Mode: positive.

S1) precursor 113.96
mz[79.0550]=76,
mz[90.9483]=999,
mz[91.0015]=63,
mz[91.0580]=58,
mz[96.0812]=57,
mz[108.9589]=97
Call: Formula: undetermined. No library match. RT 6.4 min.

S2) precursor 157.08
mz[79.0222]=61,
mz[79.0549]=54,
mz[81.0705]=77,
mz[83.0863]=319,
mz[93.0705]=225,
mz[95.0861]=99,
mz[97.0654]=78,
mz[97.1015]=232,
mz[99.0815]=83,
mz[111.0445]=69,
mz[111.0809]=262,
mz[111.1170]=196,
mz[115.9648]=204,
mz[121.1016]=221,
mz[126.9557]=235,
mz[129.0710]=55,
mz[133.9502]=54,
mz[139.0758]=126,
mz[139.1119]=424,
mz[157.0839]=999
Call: Small ions: 121.1016 C9H13+, 97.1015 C7H13+, 95.0861 C7H11+, 93.0705 C7H9+, 83.0863 C6H11+, 81.0705 C6H9+, 79.0549 C6H7+. Formula: undetermined. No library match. RT 6.4 min.

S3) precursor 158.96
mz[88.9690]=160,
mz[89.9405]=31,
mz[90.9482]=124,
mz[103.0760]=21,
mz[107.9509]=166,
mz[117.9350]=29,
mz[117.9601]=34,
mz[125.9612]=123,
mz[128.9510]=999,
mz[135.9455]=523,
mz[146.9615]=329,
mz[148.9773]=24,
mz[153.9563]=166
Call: Likely inorganic or metal-containing ion. (p = 0.80). RT 6.4 min.

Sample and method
Instrument: Q Exactive
Run details: dose: 10 nM; run type: standard; material: mixture of 137 standard compounds; method: Q Exactive
Project: 137 Standarts QE No Background
